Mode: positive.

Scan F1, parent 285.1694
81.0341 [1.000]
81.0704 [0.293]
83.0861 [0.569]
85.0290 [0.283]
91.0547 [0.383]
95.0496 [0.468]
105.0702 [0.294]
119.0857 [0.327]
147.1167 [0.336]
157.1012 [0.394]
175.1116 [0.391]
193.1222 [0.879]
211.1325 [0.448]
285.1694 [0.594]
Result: Likely formula C15H24O5 ([M+H]+, ion C15H25O5+). Retention 216 s.
Structure candidates for C15H24O5 [M+H]+, most likely first: O=C(CCCCCCCc1ccco1)OCC(O)CO (in silico), p=11% | CCC=CCC1C(=O)CCC1CC(=O)OCC(O)CO, p=10% | something else, p=79%
Peaks: 285.1694 C15H25O5+ (precursor) | 211.1325 C12H19O3+ (C3H6O2 lost) | 193.1222 C12H17O2+ (C3H8O3 lost) | 175.1116 C12H15O+ | 157.1012 C12H13+ | 147.1167 C11H15+ | 119.0857 C9H11+ | 105.0702 C8H9+ | 95.0496 C6H7O+ | 91.0547 C7H7+ | 85.0290 C4H5O2+ | 83.0861 C6H11+ | 81.0704 C6H9+ | 81.0341 C5H5O+

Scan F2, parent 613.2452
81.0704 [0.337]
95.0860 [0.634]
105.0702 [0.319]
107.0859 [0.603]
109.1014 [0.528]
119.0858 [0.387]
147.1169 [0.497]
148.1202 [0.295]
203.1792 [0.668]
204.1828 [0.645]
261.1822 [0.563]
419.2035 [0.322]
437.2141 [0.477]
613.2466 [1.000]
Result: Likely formula C27H42O14 ([M+Na]+, ion C27H42NaO14+). A better scan would help confirm this. Retention 217 s.
Peaks: 613.2466 C27H42NaO14+ (precursor) | 437.2141 C21H34NaO8+ | 419.2035 C21H32NaO7+ | 261.1822 C15H26NaO2+ | 203.1792 C15H23+ | 147.1169 C11H15+ | 119.0858 C9H11+ | 109.1014 C8H13+ | 107.0859 C8H11+ | 105.0702 C8H9+ | 95.0860 C7H11+ | 81.0704 C6H9+

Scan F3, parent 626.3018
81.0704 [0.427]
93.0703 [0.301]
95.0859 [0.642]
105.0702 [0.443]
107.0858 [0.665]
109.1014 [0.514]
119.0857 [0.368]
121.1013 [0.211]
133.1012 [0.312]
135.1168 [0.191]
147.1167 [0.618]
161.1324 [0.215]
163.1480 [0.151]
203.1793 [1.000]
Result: Likely formula C27H44O15 ([M+NH4]+, ion C27H48NO15+). Retention 218 s.
Peaks: 203.1793 C15H23+ | 163.1480 C12H19+ | 161.1324 C12H17+ | 147.1167 C11H15+ | 135.1168 C10H15+ | 133.1012 C10H13+ | 121.1013 C9H13+ | 119.0857 C9H11+ | 109.1014 C8H13+ | 107.0858 C8H11+ | 105.0702 C8H9+ | 95.0859 C7H11+ | 93.0703 C7H9+ | 81.0704 C6H9+

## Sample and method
Source: Stachytarpheta cayennensis
Mass spectrometer: Q Exactive
Preparation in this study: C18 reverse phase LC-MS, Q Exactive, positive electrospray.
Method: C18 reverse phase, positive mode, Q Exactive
Extract: methanol-water (4:1)
Material: plant
Latitude and longitude as deposited: 21.63 N, 158.05 W
Title: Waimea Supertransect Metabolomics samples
